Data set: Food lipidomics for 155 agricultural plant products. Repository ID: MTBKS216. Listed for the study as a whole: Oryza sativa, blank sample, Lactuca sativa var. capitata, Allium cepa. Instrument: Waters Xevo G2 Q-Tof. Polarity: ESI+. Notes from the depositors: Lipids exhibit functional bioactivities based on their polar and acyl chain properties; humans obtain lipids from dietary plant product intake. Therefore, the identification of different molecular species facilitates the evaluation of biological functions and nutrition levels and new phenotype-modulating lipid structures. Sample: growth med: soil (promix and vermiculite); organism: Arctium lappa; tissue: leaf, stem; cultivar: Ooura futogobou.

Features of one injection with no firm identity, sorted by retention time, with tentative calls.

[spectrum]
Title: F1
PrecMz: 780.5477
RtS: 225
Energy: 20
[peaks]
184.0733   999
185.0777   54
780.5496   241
C44H79NO8P+; most likely C44H78NO8P as [M+H]+. No structure assigned. Class: Glycerophospholipids. A better scan would help confirm this. Estimated probability 0.90.

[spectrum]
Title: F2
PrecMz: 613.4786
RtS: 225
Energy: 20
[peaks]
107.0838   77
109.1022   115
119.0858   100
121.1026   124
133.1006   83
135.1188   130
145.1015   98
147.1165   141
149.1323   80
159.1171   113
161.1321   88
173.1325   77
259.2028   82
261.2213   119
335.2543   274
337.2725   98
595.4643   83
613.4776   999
Fragments with one fitting formula: 159.1171 C12H15+, 147.1165 C11H15+, 109.1022 C8H13+. No formula scored well. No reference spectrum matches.

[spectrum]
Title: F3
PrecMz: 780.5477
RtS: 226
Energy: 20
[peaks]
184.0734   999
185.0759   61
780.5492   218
C44H79NO8P+; most likely C44H78NO8P as [M+H]+. No structure assigned. Class: Glycerophospholipids. A better scan would help confirm this. Estimated probability 0.90.

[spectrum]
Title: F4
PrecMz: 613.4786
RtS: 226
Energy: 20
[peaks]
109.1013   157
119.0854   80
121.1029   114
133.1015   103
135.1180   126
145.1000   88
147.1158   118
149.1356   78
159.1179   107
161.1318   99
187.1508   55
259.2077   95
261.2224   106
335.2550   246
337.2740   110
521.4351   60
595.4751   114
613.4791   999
The ion is C39H65O5+.

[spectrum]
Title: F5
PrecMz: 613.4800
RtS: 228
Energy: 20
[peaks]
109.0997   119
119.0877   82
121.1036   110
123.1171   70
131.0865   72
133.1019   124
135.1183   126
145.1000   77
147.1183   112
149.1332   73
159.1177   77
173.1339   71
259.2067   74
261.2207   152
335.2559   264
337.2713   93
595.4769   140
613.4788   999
The ion is C39H65O5+. A better scan would help confirm this.

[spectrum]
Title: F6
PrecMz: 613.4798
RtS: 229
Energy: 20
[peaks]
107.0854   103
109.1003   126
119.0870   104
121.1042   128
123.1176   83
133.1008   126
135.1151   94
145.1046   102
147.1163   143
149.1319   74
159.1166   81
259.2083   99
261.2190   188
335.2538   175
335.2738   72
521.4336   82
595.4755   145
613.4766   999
Fragments with one fitting formula: 147.1163 C11H15+, 133.1008 C10H13+, 107.0854 C8H11+. No formula scored well. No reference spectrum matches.

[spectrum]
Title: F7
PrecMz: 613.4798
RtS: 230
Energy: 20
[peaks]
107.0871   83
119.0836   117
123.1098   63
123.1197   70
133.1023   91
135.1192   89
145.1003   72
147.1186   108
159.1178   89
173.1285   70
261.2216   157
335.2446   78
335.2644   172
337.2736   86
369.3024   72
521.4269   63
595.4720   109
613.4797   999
Neutral losses: H2O to 595.4720. Tentative composition C39H65O5+. A better scan would help confirm this.

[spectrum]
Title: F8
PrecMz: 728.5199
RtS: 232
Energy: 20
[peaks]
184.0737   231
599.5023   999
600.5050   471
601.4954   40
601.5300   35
Fragments: 601.4954 C35H70O5P+, 599.5023 C39H67O4+, 184.0737 C5H15NO4P+. Tentative composition C40H75NO8P+. Estimated probability 0.64.

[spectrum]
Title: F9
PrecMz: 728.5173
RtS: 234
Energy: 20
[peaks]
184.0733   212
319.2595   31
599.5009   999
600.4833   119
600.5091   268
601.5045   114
Tentative composition C40H75NO8P+. Estimated probability 0.64.

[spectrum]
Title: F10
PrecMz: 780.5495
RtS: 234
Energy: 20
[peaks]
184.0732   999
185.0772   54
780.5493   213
C44H79NO8P+; most likely C44H78NO8P as [M+H]+. No structure assigned. Class: Glycerophospholipids. A better scan would help confirm this. Estimated probability 0.89.

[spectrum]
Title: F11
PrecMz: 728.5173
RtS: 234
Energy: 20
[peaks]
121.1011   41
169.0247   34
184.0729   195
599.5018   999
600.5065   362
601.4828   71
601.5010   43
[M+NH4]+ of C40H71O8P; a weak lead is CCCCCC=CCC=CCCCCCCCC(=O)OCC(COP(=O)(O)OC)OC(=O)CCCCCCCC=CCC=CCCCCC or something close to it. Estimated probability 0.65.
Chance of each structure for C40H71O8P [M+NH4]+: 65% CCCCCC=CCC=CCCCCCCCC(=O)OCC(COP(=O)(O)OC)OC(=O)CCCCCCCC=CCC=CCCCCC; 35% other

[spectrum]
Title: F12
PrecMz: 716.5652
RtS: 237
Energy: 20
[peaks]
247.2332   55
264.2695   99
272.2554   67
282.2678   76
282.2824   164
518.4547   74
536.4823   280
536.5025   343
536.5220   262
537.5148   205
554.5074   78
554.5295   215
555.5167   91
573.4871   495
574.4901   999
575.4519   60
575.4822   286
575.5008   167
Neutral losses: C6H12O6 to 536.5025. Tentative composition C40H78NO9+. A better scan would help confirm this. Estimated probability 0.89.

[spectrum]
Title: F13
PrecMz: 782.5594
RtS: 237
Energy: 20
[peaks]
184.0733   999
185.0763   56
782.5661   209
Likely the lipid PC 36:5 (C44H78NO8P, [M+H]+). What was isolated is the M+2 isotope of that ion. Estimated probability 0.82.

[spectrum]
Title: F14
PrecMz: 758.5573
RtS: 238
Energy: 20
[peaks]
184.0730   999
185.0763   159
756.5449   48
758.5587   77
Likely the lipid PC 34:3 (C42H78NO8P, [M+H]+). What was isolated is the M+2 isotope of that ion. Estimated probability 0.82.

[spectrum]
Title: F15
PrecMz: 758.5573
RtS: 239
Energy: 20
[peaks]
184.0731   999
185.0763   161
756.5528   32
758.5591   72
Likely the lipid PC 34:3 (C42H78NO8P, [M+H]+). What was isolated is the M+2 isotope of that ion. Estimated probability 0.82.
